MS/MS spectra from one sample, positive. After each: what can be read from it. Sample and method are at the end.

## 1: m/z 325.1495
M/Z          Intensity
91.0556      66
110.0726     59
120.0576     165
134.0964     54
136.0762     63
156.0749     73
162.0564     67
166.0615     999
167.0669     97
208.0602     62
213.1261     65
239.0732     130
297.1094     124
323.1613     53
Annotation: By mass alone: 136.0762 C8H10NO+, 134.0964 C9H12N+. Observed at 0.8 min.

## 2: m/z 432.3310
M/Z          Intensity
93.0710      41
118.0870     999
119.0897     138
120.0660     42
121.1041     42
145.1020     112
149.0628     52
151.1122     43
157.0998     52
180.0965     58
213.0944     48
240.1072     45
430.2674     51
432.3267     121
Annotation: By mass alone: 145.1020 C11H13+, 118.0870 C5H12NO2+. Formula candidates: C23H46NO6+ (score 0.16, explains 45%). Observed at 4.3 min.

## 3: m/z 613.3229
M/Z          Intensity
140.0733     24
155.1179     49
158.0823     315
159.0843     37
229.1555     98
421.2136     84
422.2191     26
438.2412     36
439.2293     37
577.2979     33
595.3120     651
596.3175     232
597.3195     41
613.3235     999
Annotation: Neutral losses: H2O to 595.3120. By mass alone: 158.0823 C7H12NO3+. Observed at 2.8 min.

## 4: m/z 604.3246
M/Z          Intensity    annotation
120.0806     38
147.1171     32
214.0483     999          C10H9NNaO3+
215.0523     137
230.0437     56           C10H9NNaO4+
279.2313     26
413.2688     142
414.2691     52
505.2231     35
523.2421     34
601.3752     39
602.3707     47
602.4262     40
604.3251     672          precursor
Annotation: Tentative composition C34H47NNaO7+. Observed at 5.8 min.
Structure candidates for C34H47NO7 [M+Na]+, most likely first: CC(CCC(=O)O)C1CCC2C3C(O)CC4CC(OC(=O)CC5C(=O)Nc6ccccc65)CCC4(C)C3CC(O)C12C (in silico) (0.23); not listed (0.77)

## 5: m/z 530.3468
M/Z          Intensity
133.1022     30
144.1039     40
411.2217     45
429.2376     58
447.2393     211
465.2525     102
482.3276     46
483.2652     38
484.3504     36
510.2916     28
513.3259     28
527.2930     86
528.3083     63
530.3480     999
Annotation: By mass alone: 133.1022 C10H13+. Observed at 4.7 min.

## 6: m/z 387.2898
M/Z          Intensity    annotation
133.1018     146          C10H13+
145.1017     386          C11H13+
147.1170     739          C11H15+
159.1173     135          C12H15+
161.1325     111          C12H17+
197.1338     122          C15H17+
199.1488     199          C15H19+
213.1651     247          C16H21+
307.2405     315
325.2530     999          C23H33O+ loss of C2H6O2
326.2553     168
335.2388     235          C24H31O+ loss of CH8O2
353.2470     364          C24H33O2+ loss of CH6O
371.2574     306
Annotation: Tentative composition C25H39O3+. Observed at 5.6 min.

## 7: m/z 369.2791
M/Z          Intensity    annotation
133.1026     334          C10H13+
147.1192     255
157.1016     209          C12H13+
159.1180     487          C12H15+
161.1319     290
173.1316     292
213.1636     218          C16H21+
292.2640     463
310.2753     316
324.2896     999
325.2962     240
337.2510     262
355.2614     374
369.2775     279          precursor
Annotation: Composition C25H37O2+; not identified further. Observed at 5.5 min.

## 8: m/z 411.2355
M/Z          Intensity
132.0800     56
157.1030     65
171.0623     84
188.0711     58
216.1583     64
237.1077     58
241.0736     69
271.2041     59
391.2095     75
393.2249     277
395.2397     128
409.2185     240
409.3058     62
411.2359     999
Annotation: Neutral losses: H2O to 393.2249. Observed at 3.8 min.

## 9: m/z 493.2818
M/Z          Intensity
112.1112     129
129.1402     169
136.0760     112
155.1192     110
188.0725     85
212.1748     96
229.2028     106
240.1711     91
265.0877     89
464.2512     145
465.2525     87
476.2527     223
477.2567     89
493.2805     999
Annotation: Tentative composition C28H37N4O4+. This spectrum alone may not be enough to confirm it. Observed at 1.5 min.

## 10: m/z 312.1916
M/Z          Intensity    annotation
70.0659      615          C4H8N+
84.0815      144          C5H10N+
100.0778     142
110.0729     157
116.0716     476          C5H10NO2+
120.0807     123          C8H10N+
136.0762     140          C8H10NO+
152.1070     367          C9H14NO+
154.0866     155          C8H12NO2+
197.1273     186
213.1235     999          C10H17N2O3+ loss of C5H9NO
268.1676     95
295.1646     685
296.1709     121
Annotation: Likely Val-pro-pro, CC(C)C(N)C(=O)N1CCCC1C(=O)N1CCCC1C(=O)O or a close isomer (C15H25N3O4, [M+H]+). Observed at 0.7 min.
Structure candidates for C15H25N3O4 [M+H]+, most likely first: Val-pro-pro, CC(C)C(N)C(=O)N1CCCC1C(=O)N1CCCC1C(=O)O (0.78); not listed (0.22)

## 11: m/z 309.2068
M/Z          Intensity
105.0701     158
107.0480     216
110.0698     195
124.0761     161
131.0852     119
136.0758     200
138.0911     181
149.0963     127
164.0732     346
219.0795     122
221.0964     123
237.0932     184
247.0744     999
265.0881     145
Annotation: By mass alone: 131.0852 C10H11+, 105.0701 C8H9+. Observed at 3.4 min.

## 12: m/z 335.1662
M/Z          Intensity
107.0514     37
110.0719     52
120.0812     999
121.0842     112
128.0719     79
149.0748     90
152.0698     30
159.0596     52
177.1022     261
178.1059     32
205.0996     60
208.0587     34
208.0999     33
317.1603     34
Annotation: By mass alone: 128.0719 C6H10NO2+, 120.0812 C8H10N+. Commonly read as 120.0812 (phenylalanine immonium), though other structures fit. Observed at 3.2 min.

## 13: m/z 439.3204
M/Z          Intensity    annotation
119.0869     294          C9H11+
133.1015     279          C10H13+
145.1017     456          C11H13+
147.1172     247          C11H15+
157.1023     270          C12H13+
159.1171     999          C12H15+
161.1325     258          C12H17+
171.1170     226          C13H15+
173.1336     467          C13H17+
175.1481     295          C13H19+
185.1330     526          C14H17+
187.1481     460          C14H19+
201.1634     241
437.3044     423
Annotation: Tentative composition C29H43O3+. Observed at 5.2 min.

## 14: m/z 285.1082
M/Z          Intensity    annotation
84.0816      116          C5H10N+
134.0592     86
134.0972     280          C9H12N+
136.0775     144
152.0685     96
175.0841     85
176.0706     160          C10H10NO2+
178.0869     125          C10H12NO2+
180.0658     192          C9H10NO3+
203.0824     999          C11H11N2O2+ loss of CH6O4
208.0618     207          C10H10NO4+ loss of C2H7NO2
222.0757     108
249.0867     604          C12H13N2O4+ loss of 2 H2O
250.0878     99
Annotation: Ion C12H17N2O6+, likely [M+H]+ of C12H16N2O6; structure open. Observed at 0.7 min.

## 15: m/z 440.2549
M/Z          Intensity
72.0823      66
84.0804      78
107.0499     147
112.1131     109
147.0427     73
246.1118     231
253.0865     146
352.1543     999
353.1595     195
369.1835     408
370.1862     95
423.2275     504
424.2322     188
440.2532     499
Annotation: Formula candidates: C20H39KN3O5+ (score 0.88, explains 77%); C23H35N3NaO4+ (score 0.09, explains 77%). The first would be C20H39N3O5 as [M+K]+. Under C20H39KN3O5+: main product ions: 423.2275 C20H36KN2O5+, 352.1543 C16H27KNO5+, 246.1118 C9H21KNO4+, 112.1131 C7H14N+, 107.0499 C7H7O+, 84.0804 C5H10N+. Observed at 2.2 min.

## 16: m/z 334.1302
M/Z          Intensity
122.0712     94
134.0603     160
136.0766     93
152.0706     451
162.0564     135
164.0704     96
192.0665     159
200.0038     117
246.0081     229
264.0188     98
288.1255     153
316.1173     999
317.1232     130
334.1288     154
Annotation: Neutral losses: CH2O2 to 288.1255. By mass alone: 136.0766 C8H10NO+, 122.0712 C6H8N3+. Observed at 1.4 min.

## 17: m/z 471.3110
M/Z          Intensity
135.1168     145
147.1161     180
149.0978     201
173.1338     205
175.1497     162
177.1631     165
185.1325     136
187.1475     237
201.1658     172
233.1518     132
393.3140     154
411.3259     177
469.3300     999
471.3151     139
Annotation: By mass alone: 173.1338 C13H17+, 135.1168 C10H15+. Observed at 6.3 min.

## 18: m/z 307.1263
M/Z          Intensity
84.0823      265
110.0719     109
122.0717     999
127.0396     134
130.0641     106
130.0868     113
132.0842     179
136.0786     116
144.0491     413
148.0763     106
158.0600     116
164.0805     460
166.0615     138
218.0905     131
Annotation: By mass alone: 130.0868 C6H12NO2+, 127.0396 C6H7O3+, 122.0717 C6H8N3+. Observed at 0.4 min.

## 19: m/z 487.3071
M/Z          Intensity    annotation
119.0869     254          C9H11+
133.1010     224          C10H13+
135.1177     248          C10H15+
145.1024     318          C11H13+
147.1180     287          C11H15+
159.1173     365          C12H15+
161.1333     381          C12H17+
173.1324     347          C13H17+
175.1484     344          C13H19+
187.1481     417          C14H19+
189.1639     234          C14H21+
199.1493     209          C15H19+
201.1649     203          C15H21+
485.3237     999
Annotation: Composition C29H43O6+; not identified further. Observed at 5.0 min.

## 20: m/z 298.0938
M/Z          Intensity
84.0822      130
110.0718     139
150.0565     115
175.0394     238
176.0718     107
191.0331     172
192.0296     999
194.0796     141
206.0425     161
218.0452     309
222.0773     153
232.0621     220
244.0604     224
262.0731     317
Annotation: Neutral losses: 2 H2O to 262.0731. Formula candidates: C13H16NO7+ (score 0.13, explains 79%). Observed at 0.7 min.

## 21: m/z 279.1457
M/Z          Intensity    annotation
84.0802      55           C5H10N+
114.0670     506          C4H8N3O+
115.0704     53
120.0809     248          C8H10N+
141.0672     58           C6H9N2O2+
147.0921     999          C9H11N2+
148.0948     51
149.0229     75           C8H5O3+
150.0631     67
162.0562     69           C9H8NO2+
166.0880     143
173.0778     55
202.0160     51
260.1032     73
Annotation: Tentative composition C13H19N4O3+. Observed at 1.5 min.

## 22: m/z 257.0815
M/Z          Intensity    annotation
107.0487     71           C7H7O+
153.0688     114
154.0772     79
155.0857     196          C12H11+
165.0709     222          C13H9+ loss of C2H4O4
168.0564     224
181.0642     109
183.0808     327          C13H11O+ loss of C2H2O3
184.0824     68
193.0635     66
211.0762     999          C14H11O2+ loss of CH2O2
212.0785     84
227.0695     79
229.0499     133          C13H9O4+ loss of C2H4
Annotation: Tentative composition C15H13O4+. This ion alone may not settle the call. Observed at 3.2 min.

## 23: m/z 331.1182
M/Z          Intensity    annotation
95.0878      28
131.0864     34
133.1019     43           C10H13+
145.1018     27
149.0596     31
183.0778     33
211.0751     999          C14H11O2+
212.0782     78
225.0903     62
253.0866     754          C16H13O3+ loss of C2H6O3
254.0903     115
271.0971     286          C16H15O4+ loss of C2H4O2
272.1027     25
285.1117     26
Annotation: Tentative composition C18H19O6+. Observed at 4.1 min.
Structure candidates for C18H18O6 [M+H]+, most likely first: O=C(O)CCc1ccc(O)c(-c2cc(CCC(=O)O)ccc2O)c1 (0.30); O=C(O)CCc1ccc(Oc2cc(CCC(=O)O)ccc2O)cc1 (0.15); not listed (0.55)

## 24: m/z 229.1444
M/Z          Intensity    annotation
67.0566      101
81.0712      340
91.0546      108          C7H7+
93.0716      127
95.0870      278
105.0711     509          C8H9+
107.0861     282          C8H11+
119.0862     234          C9H11+
121.1030     220
123.1171     490          C9H15+
147.1167     999          C11H15+ loss of CH6O4
165.1282     401          C11H17O+ loss of CH2O2 + H2O
175.0391     191
175.1108     96
Annotation: Tentative composition C12H21O4+. This ion alone may not settle the call. Observed at 3.8 min.

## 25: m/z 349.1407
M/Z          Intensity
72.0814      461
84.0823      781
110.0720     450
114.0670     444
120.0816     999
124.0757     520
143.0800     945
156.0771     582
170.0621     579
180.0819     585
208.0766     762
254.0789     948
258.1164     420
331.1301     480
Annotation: Neutral losses: H2O to 331.1301. By mass alone: 156.0771 C6H10N3O2+, 120.0816 C8H10N+, 72.0814 C4H10N+. Commonly read as 120.0816 (phenylalanine immonium), though other structures fit. Observed at 2.6 min.

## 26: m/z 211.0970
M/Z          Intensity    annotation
79.0548      69           C6H7+
91.0567      156
95.0861      72           C7H11+
103.0532     70
105.0701     118          C8H9+
107.0842     118
121.0632     79
123.0451     999          C7H7O2+ loss of C4H8O2
131.0871     89
133.1015     224          C10H13+ loss of CH2O4
147.0809     81           C10H11O+ loss of CH2O2 + H2O
149.0605     490          C9H9O2+ loss of C2H6O2
151.1118     82
165.0916     114          C10H13O2+ loss of CH2O2
Annotation: Tentatively O=C(O)CCCCc1cc(O)cc(O)c1 (C11H14O4, [M+H]+). Observed at 3.0 min.
Structure candidates for C11H14O4 [M+H]+, most likely first: O=C(O)CCCCc1cc(O)cc(O)c1 (0.54); 5-34DiHydroxyPhenylValeric acid, O=C(O)CCCCc1ccc(O)c(O)c1 (0.06); not listed (0.40)

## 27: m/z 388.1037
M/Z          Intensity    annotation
86.0960      54
116.0716     78           C5H10NO2+
144.0440     71           C9H6NO+
162.0552     999          C9H8NO2+
163.0602     134
165.0553     183          C9H9O3+
191.0339     448          C10H7O4+
266.0786     95
282.0759     145          C16H12NO4+
308.0966     62
310.0703     82
311.0788     61           C14H15O8+ loss of C5H3N
334.0724     117          C19H12NO5+ loss of 3 H2O
352.0785     76
Annotation: Ion C19H18NO8+, likely [M+H]+ of C19H17NO8; structure open. Observed at 2.5 min.

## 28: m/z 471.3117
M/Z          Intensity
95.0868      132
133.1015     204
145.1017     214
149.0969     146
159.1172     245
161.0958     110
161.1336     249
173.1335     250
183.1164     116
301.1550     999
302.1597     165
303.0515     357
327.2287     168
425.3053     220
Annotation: Tentative composition C29H43O5+. Observed at 4.5 min.

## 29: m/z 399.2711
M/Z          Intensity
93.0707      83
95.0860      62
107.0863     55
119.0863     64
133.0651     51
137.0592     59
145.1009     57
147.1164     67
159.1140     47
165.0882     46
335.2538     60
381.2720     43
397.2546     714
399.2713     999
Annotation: By mass alone: 145.1009 C11H13+, 119.0863 C9H11+, 107.0863 C8H11+, 95.0860 C7H11+, 93.0707 C7H9+. Observed at 4.3 min.

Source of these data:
Sample origin: Mus musculus
Instrument: maXis
Study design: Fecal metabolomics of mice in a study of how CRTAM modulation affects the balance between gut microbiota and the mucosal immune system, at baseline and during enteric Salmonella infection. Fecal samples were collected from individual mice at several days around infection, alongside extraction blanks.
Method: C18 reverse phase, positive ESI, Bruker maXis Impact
Time: day 10
Extract: 50% methanol
Treatment: Salmonella infection
Sex: male
Health: healthy
Material: feces
Project: SEED - Mouse Fecal Samples
